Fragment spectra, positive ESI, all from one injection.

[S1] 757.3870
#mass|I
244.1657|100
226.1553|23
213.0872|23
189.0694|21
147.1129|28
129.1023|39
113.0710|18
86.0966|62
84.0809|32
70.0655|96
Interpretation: Best ion formula, uncertain: C36H53N8O10+. This ion alone may not settle the call. Estimated probability 0.51. Eluted at 147 s.

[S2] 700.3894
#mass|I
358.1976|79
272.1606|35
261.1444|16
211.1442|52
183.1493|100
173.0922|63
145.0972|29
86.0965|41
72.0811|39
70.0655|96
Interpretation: Fragment formulas: 183.1493 C10H19N2O+, 70.0655 C4H8N+. C31H54N7O11+; most likely C31H53N7O11 as [M+H]+. No structure assigned. Estimated probability 0.79. Eluted at 147 s.
Chance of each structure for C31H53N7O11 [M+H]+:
0.13 CC(C)CC(NC(=O)C1CCCN1C(=O)C(C)NC(=O)C(NC(=O)C(C)NC(=O)C(N)C(C)O)C(C)C)C(=O)NC(CCC(=O)O)C(=O)O (in silico)
0.87 other

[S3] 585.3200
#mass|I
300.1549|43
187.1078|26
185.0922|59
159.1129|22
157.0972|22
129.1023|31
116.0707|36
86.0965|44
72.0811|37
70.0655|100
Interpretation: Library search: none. Tentative formulas, best first: C21H45N8O11+ 0.09. Low-mass fragments fit 159.1129 C7H15N2O2+, 157.0972 C7H13N2O2+, 116.0707 C5H10NO2+, 86.0965 C5H12N+, 72.0811 C4H10N+, 70.0655 C4H8N+. Often a marker: 86.0965 (leucine or isoleucine immonium), 70.0655 (proline immonium); isomers are possible. Eluted at 148 s.

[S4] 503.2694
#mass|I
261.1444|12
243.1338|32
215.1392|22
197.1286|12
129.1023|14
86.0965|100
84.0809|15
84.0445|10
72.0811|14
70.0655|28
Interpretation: Assigned ions: 243.1338 C11H19N2O4+, 86.0965 C5H12N+, 70.0655 C4H8N+. Best ion formula, uncertain: C22H39N4O9+. Estimated probability 0.74. Eluted at 148 s.

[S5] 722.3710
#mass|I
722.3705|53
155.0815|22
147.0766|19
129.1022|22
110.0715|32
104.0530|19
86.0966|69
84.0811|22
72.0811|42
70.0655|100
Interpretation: C31H53N7NaO11+; most likely C31H53N7O11 as [M+Na]+. No structure assigned. This ion alone may not settle the call. Estimated probability 0.72. Eluted at 148 s.

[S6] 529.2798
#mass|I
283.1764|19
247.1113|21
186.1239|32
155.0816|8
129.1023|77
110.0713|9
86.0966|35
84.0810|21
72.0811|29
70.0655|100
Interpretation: Assigned ions: 283.1764 C13H23N4O3+, 186.1239 C8H16N3O2+, 86.0966 C5H12N+, 84.0810 C5H10N+, 72.0811 C4H10N+, 70.0655 C4H8N+. C23H41N6O6S+; most likely C23H40N6O6S as [M+H]+. No structure assigned. Likely class: Polypeptides. Estimated probability 0.87. Eluted at 149 s.
Chance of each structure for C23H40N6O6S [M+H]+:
0.17 CSCCC(NC(=O)C1CCCN1C(=O)C(CCCCN)NC(=O)CNC(=O)C1CCCN1)C(=O)O (in silico)
0.83 other

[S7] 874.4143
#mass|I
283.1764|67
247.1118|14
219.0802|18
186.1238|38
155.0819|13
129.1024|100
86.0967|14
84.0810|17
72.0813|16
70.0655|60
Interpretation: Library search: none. No confident formula. Low-mass fragments fit 155.0819 C7H11N2O2+, 86.0967 C5H12N+, 84.0810 C5H10N+, 72.0813 C4H10N+, 70.0655 C4H8N+. Often a marker: 84.0810 (lysine or pipecolate immonium), 70.0655 (proline immonium); isomers are possible. Eluted at 149 s.

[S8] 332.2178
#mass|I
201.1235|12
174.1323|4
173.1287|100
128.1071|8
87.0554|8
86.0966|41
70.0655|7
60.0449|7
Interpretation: Fragments: 201.1235 C9H17N2O3+, 173.1287 C8H17N2O2+, 128.1071 C7H14NO+, 87.0554 C3H7N2O+, 86.0966 C5H12N+, 60.0449 C2H6NO+. Tentatively Ser-Ile-Leu, CCC(C)C(NC(=O)C(N)CO)C(=O)NC(CC(C)C)C(=O)O or a related isomer (C15H29N3O5, [M+H]+). Likely class: Carboxylic acids and derivatives. Estimated probability 0.51. Eluted at 149 s.
Chance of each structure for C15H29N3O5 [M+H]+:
0.16 Ser-Ile-Ile, CCC(C)C(NC(=O)C(NC(=O)C(N)CO)C(C)CC)C(=O)O
0.10 Ser-Ile-Leu, CCC(C)C(NC(=O)C(N)CO)C(=O)NC(CC(C)C)C(=O)O
0.04 Ser-Leu-Leu, CC(C)CC(NC(=O)C(CC(C)C)NC(=O)C(N)CO)C(=O)O
0.04 Ser-Leu-Ile, CCC(C)C(NC(=O)C(CC(C)C)NC(=O)C(N)CO)C(=O)O
0.66 other

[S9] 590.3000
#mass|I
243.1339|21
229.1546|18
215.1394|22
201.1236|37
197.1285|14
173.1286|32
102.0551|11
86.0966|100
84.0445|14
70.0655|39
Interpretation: Best ion formula, uncertain: C29H44N5O6S+. The call may need more than this one scan. Estimated probability 0.60. Eluted at 150 s.

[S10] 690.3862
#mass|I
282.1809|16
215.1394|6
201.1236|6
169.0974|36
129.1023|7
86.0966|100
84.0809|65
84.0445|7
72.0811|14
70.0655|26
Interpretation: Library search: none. No confident formula. Low-mass fragments fit 169.0974 C8H13N2O2+, 86.0966 C5H12N+, 84.0809 C5H10N+, 84.0445 C4H6NO+, 72.0811 C4H10N+, 70.0655 C4H8N+. Often a marker: 86.0966 (leucine or isoleucine immonium), 84.0809 (lysine or pipecolate immonium), 70.0655 (proline immonium); isomers are possible. Eluted at 150 s.

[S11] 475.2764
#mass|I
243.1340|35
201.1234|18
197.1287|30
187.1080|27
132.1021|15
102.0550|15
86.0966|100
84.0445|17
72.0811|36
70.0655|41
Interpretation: Assigned ions: 243.1340 C11H19N2O4+, 86.0966 C5H12N+, 72.0811 C4H10N+, 70.0655 C4H8N+. C21H39N4O8+; most likely C21H38N4O8 as [M+H]+. No structure assigned. Estimated probability 0.87. Eluted at 150 s.

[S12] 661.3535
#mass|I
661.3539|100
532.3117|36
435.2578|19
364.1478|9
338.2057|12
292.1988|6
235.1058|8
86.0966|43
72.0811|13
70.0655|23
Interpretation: Best ion formula, uncertain: C30H50N6NaO9+. Estimated probability 0.69. Eluted at 151 s.

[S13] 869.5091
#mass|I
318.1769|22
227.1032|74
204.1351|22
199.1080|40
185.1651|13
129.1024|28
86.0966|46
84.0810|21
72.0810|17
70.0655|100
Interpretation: Best ion formula, uncertain: C39H69N10O12+. Estimated probability 0.78. Eluted at 151 s.

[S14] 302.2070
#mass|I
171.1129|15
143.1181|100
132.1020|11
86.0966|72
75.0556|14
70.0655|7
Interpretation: Tentatively Gly-Leu-Ile, CCC(C)C(NC(=O)C(CC(C)C)NC(=O)CN)C(=O)O or a related isomer (C14H27N3O4, [M+H]+). Estimated probability 0.50. Eluted at 152 s.
Chance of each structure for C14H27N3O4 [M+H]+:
0.17 Gly-Ile-Ile, CCC(C)C(NC(=O)C(NC(=O)CN)C(C)CC)C(=O)O
0.05 Gly-Leu-Ile, CCC(C)C(NC(=O)C(CC(C)C)NC(=O)CN)C(=O)O
0.04 Gly-Ile-Leu, CCC(C)C(NC(=O)CN)C(=O)NC(CC(C)C)C(=O)O
0.74 other

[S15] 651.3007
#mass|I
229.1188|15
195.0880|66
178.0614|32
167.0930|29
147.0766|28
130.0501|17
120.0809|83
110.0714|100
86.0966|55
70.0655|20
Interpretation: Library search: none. No confident formula. Low-mass fragments fit 167.0930 C7H11N4O+, 147.0766 C5H11N2O3+, 130.0501 C5H8NO3+, 120.0809 C8H10N+, 110.0714 C5H8N3+, 86.0966 C5H12N+, 70.0655 C4H8N+. Often a marker: 120.0809 (phenylalanine immonium), 110.0714 (histidine immonium), 86.0966 (leucine or isoleucine immonium); isomers are possible. Eluted at 152 s.

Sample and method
Organism or sample type: Mus musculus
Instrument: Q Exactive
Study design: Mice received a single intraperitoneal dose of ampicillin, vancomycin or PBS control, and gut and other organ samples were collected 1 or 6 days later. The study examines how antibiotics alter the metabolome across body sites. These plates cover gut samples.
Extract: methanol-water (1:1)
Material: duodenum
Method: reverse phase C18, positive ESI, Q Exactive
Project: ABX 3D Mouse Plates 1-16
